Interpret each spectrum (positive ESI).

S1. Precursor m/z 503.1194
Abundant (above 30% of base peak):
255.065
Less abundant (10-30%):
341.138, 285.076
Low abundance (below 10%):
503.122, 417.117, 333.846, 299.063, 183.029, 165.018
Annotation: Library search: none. Tentative formulas, best first: C24H23O12+ (90% of fragment height). Assuming C24H23O12+: main product ions: 341.138 C20H21O5+, 285.076 C16H13O5+, 255.065 C15H11O4+. Eluted at 5.8 min.

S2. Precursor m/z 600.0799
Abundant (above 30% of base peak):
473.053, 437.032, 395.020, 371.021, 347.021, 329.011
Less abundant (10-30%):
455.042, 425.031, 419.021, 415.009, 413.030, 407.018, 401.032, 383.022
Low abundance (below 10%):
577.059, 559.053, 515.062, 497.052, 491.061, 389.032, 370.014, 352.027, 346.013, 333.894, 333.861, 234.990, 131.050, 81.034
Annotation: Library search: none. Tentative formulas, best first: C27H22NO13S+ (100% of fragment height). Eluted at 6.0 min.

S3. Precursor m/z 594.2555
Abundant (above 30% of base peak):
329.176 [C20H25O4+], 273.112 [C16H17O4+]
Less abundant (10-30%):
297.112 [C18H17O4+], 261.111, 69.071 [C5H9+]
Low abundance (below 10%):
483.430, 381.131, 339.124 [C20H19O5+], 311.362, 262.925, 255.100, 137.061 [C8H9O2+], 85.029 [C4H5O2+]
Annotation: Ion formula probably C29H40NO12+. A better scan would help confirm this. Estimated probability 0.69. Eluted at 6.0 min.

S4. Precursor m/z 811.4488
Abundant (above 30% of base peak):
441.372 [C30H49O2+], 423.362 [C30H47O+], 159.029 [C6H7O5+], 141.018 [C6H5O4+]
Less abundant (10-30%):
405.351 [C30H45+], 317.050 [C12H13O10+], 247.205, 217.195 [C16H25+], 203.180 [C15H23+], 189.163 [C14H21+], 177.164 [C13H21+], 177.040 [C6H9O6+], 109.102 [C8H13+], 95.086 [C7H11+], 85.029 [C4H5O2+]
Low abundance (below 10%):
229.195 [C17H25+], 221.191 [C15H25O+], 219.175 [C15H23O+], 215.179 [C16H23+], 207.175 [C14H23O+], 201.165, 191.180 [C14H23+], 175.148 [C13H19+], 163.148 [C12H19+], 161.133 [C12H17+], 135.117 [C10H15+], 123.117 [C9H15+], 121.102 [C9H13+]
Annotation: [M+H]+ of C42H66O15; probably CC1(C)CC(O)C2(C)CCC3(C)C(=CCC4C5(C)CCC(OC6OC(C(=O)O)C(O)C(O)C6OC6OC(C(=O)O)C(O)C(O)C6O)C(C)(CO)C5CCC43C)C2C1 or a near isomer. Estimated probability 0.83. Eluted at 6.9 min.

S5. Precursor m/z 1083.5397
Abundant (above 30% of base peak):
423.363 [C30H47O+], 145.050 [C6H9O4+], 141.018 [C6H5O4+]
Less abundant (10-30%):
405.352 [C30H45+], 217.195 [C16H25+], 203.180 [C15H23+], 201.164 [C15H21+], 159.029 [C6H7O5+], 127.039 [C6H7O3+], 85.029 [C4H5O2+]
Low abundance (below 10%):
581.387, 441.372 [C30H49O2+], 365.321 [C27H41+], 317.050 [C12H13O10+], 255.211 [C19H27+], 229.195 [C17H25+], 205.159 [C14H21O+], 191.180 [C14H23+], 189.164 [C14H21+], 177.164 [C13H21+], 177.040 [C6H9O6+], 175.149 [C13H19+], 163.148 [C12H19+], 161.133 [C12H17+], 129.055 [C6H9O3+], 111.045 [C6H7O2+], 109.102 [C8H13+], 95.086 [C7H11+]
Annotation: [M+H]+ of C54H82O22; probably AzIII, CC1=C(O)C(=O)CC(OC2CC(C)(C)CC3C4=CCC5C6(C)CCC(OC7OC(C(=O)O)C(O)C(O)C7OC7OC(C(=O)O)C(O)C(O)C7OC7OC(C)C(O)C(O)C7O)C(C)(CO)C6CCC5(C)C4(C)CCC23C)O1 or a near isomer. Class: Prenol lipids. Estimated probability 0.78. Eluted at 7.1 min.

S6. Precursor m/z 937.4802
Abundant (above 30% of base peak):
423.362 [C30H47O+], 145.049 [C6H9O4+], 141.018 [C6H5O4+]
Less abundant (10-30%):
405.352 [C30H45+], 217.196 [C16H25+], 203.180 [C15H23+], 201.164 [C15H21+], 177.164 [C13H21+], 159.029 [C6H7O5+], 127.039 [C6H7O3+], 109.102 [C8H13+], 85.029 [C4H5O2+]
Low abundance (below 10%):
748.063, 746.322, 365.321 [C27H41+], 215.179 [C16H23+], 205.158 [C14H21O+], 191.179 [C14H23+], 189.164 [C14H21+], 187.148 [C14H19+], 175.148 [C13H19+], 161.132 [C12H17+], 159.117 [C12H15+], 149.133 [C11H17+], 147.116 [C11H15+], 135.117 [C10H15+], 123.117 [C9H15+], 107.086 [C8H11+]
Annotation: Ion C48H73O18+, likely [M+H]+ of C48H72O18; structure open. Estimated probability 0.74. Eluted at 7.4 min.
Ranked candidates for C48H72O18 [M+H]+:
- CC1=C(O)C(=O)CC(OC2CC(C)(C)CC3C4=CCC5C6(C)CCC(OC7OC(C(=O)O)C(O)C(O)C7OC7OC(C(=O)O)C(O)C(O)C7O)C(C)(CO)C6CCC5(C)C4(C)CCC23C)O1 0.11
- not listed 0.89

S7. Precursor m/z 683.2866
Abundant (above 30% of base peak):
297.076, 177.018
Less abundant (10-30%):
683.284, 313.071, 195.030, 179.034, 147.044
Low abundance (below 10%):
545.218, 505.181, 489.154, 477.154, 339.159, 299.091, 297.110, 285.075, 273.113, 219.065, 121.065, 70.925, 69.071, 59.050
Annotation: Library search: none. Tentative formulas, best first: C28H47N2O17+ (94% of fragment height). Eluted at 7.4 min.

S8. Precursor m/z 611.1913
Abundant (above 30% of base peak):
611.192 [C35H31O10+ precursor], 473.123 [C27H21O8+ (C8H10O2 lost)], 433.092 [C24H17O8+ (C11H14O2 lost)], 297.076 [C17H13O5+], 177.018 [C9H5O4+]
Less abundant (10-30%):
553.149 [C32H25O9+ (C3H6O lost)], 257.081 [C15H13O4+]
Low abundance (below 10%):
593.183 [C35H29O9+ (H2O lost)], 507.329, 491.133, 489.120 [C27H21O9+ (C8H10O lost)], 449.086 [C24H17O9+ (C11H14O lost)], 369.061 [C19H13O8+], 337.108, 329.029 [C16H9O8+], 297.111 [C18H17O4+], 296.064, 295.061, 281.082 [C17H13O4+], 269.080, 235.061 [C12H11O5+], 217.049 [C12H9O4+], 195.029 [C9H7O5+], 193.050 [C10H9O4+], 147.044 [C9H7O2+], 131.049 [C9H7O+], 105.070, 59.050
Annotation: Ion C35H31O10+, likely [M+H]+ of C35H30O10; structure open. Estimated probability 0.78. Eluted at 7.5 min.

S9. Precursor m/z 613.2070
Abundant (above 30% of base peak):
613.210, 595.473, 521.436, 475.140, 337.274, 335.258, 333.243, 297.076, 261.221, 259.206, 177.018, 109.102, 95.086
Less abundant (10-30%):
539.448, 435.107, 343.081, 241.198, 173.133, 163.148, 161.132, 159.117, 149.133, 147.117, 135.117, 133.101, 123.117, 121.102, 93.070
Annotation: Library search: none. No confident formula. Small ions: 173.133 C13H17+, 163.148 C12H19+, 161.132 C12H17+, 159.117 C12H15+, 149.133 C11H17+, 147.117 C11H15+, 135.117 C10H15+, 133.101 C10H13+, 123.117 C9H15+, 121.102 C9H13+, 109.102 C8H13+, 95.086 C7H11+, 93.070 C7H9+. Eluted at 7.5 min.

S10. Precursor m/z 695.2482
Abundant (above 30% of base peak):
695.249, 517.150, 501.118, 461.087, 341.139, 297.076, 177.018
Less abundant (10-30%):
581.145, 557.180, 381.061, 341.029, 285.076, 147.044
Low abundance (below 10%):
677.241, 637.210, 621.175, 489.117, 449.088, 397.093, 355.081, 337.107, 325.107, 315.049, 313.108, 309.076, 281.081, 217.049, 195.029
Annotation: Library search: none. Tentative formulas, best first: C40H39O11+ (100% of fragment height); C28H43N2O18+ (100% of fragment height). If right, neutral C40H38O11, [M+H]+. Assuming C40H39O11+: main product ions: 621.175 C36H29O10+, 581.145 C33H25O10+, 557.180 C32H29O9+, 517.150 C29H25O9+, 501.118 C28H21O9+, 489.117 C27H21O9+, 461.087 C25H17O9+, 449.088 C24H17O9+, 397.093 C21H17O8+, 381.061 C20H13O8+, 355.081 C19H15O7+, 341.139 C20H21O5+, 341.029 C17H9O8+, 337.107 C20H17O5+, 325.107 C19H17O5+, 309.076 C18H13O5+, 297.076 C17H13O5+, 285.076 C16H13O5+, 195.029 C9H7O5+, 177.018 C9H5O4+, 147.044 C9H7O2+. Eluted at 7.5 min.

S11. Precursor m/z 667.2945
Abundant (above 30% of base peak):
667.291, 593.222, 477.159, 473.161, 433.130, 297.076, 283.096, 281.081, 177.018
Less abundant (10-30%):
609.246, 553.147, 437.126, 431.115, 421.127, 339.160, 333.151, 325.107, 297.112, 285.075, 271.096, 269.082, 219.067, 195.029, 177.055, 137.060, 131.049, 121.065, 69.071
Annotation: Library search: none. Tentative formulas, best first: C37H49O7P2+ (100% of fragment height). Small ions: 121.065 C8H9O+, 69.071 C5H9+. Eluted at 7.7 min.

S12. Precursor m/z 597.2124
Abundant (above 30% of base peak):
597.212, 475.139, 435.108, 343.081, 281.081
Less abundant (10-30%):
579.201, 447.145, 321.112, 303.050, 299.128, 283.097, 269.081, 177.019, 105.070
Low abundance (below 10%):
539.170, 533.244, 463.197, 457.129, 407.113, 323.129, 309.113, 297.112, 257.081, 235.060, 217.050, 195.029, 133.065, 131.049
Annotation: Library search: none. Tentative formulas, best first: C35H33O9+ (100% of fragment height); C30H38NaO9S+ (100% of fragment height). If right, neutral C35H32O9, [M+H]+. Assuming C35H33O9+: main product ions: 579.201 C35H31O8+, 539.170 C32H27O8+, 475.139 C27H23O8+, 457.129 C27H21O7+, 447.145 C26H23O7+, 435.108 C24H19O8+, 407.113 C23H19O7+, 343.081 C18H15O7+, 323.129 C20H19O4+, 321.112 C20H17O4+, 309.113 C19H17O4+, 303.050 C15H11O7+, 299.128 C18H19O4+, 297.112 C18H17O4+, 283.097 C17H15O4+, 281.081 C17H13O4+, 269.081 C16H13O4+, 257.081 C15H13O4+, 217.050 C12H9O4+, 177.019 C9H5O4+, 133.065 C9H9O+, 131.049 C9H7O+, 105.070 C8H9+. Neutral losses: H2O to 579.201. Eluted at 7.8 min.

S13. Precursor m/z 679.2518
Abundant (above 30% of base peak):
679.254 [C40H39O10+ precursor], 565.150 [C33H25O9+ (C7H14O lost)], 381.061 [C20H13O8+], 281.081 [C17H13O4+]
Less abundant (10-30%):
605.180 [C36H29O9+ (C4H10O lost)], 517.149 [C29H25O9+ (C11H14O lost)], 501.120 [C28H21O9+ (C12H18O lost)], 485.123 [C28H21O8+ (C12H18O2 lost)], 461.087 [C25H17O9+], 445.092 [C25H17O8+], 365.139 [C22H21O5+], 341.029 [C17H9O8+], 309.076 [C18H13O5+], 297.076 [C17H13O5+], 207.029 [C10H7O5+], 177.018 [C9H5O4+]
Low abundance (below 10%):
621.209, 557.182 [C32H29O9+ (C8H10O lost)], 463.104 [C25H19O9+], 341.139 [C20H21O5+], 325.108 [C19H17O5+], 321.113 [C20H17O4+], 285.076 [C16H13O5+], 269.081 [C16H13O4+], 195.029 [C9H7O5+], 189.018, 147.044 [C9H7O2+], 131.049 [C9H7O+]
Annotation: Ion formula probably C40H39O10+. Estimated probability 0.77. Eluted at 7.8 min.

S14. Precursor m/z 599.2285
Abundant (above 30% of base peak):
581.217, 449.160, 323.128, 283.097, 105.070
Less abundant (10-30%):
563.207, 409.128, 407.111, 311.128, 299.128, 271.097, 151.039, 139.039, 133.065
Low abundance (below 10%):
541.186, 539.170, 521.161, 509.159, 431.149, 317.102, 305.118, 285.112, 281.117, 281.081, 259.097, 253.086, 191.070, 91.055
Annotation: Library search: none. Tentative formulas, best first: C35H35O9+ (100% of fragment height); C23H39N2O16+ (94% of fragment height). If right, neutral C35H34O9, [M+H]+. Assuming C35H35O9+: assigned ions: 581.217 C35H33O8+, 563.207 C35H31O7+, 541.186 C32H29O8+, 539.170 C32H27O8+, 521.161 C32H25O7+, 509.159 C31H25O7+, 449.160 C26H25O7+, 431.149 C26H23O6+, 409.128 C23H21O7+, 407.111 C23H19O7+, 323.128 C20H19O4+, 317.102 C17H17O6+, 311.128 C19H19O4+, 305.118 C20H17O3+, 299.128 C18H19O4+, 283.097 C17H15O4+, 271.097 C16H15O4+, 191.070 C11H11O3+, 151.039 C8H7O3+, 139.039 C7H7O3+, 133.065 C9H9O+, 105.070 C8H9+, 91.055 C7H7+. Neutral losses: H2O to 581.217, 2 H2O to 563.207. Eluted at 7.8 min.

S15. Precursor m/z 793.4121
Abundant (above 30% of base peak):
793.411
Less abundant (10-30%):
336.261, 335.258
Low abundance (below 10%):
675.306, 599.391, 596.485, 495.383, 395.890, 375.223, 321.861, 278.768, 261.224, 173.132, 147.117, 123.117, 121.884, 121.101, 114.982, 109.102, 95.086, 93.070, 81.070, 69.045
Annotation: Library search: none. No confident formula. Small ions: 173.132 C13H17+, 147.117 C11H15+, 123.117 C9H15+, 121.101 C9H13+, 109.102 C8H13+, 95.086 C7H11+, 93.070 C7H9+, 81.070 C6H9+, 69.045 C3H5N2+. Eluted at 7.9 min.

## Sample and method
Organism: Glycyrrhiza glabra
MS platform: Orbitrap Fusion
Material: leaf
Setting: botanical garden, adult live plants
Data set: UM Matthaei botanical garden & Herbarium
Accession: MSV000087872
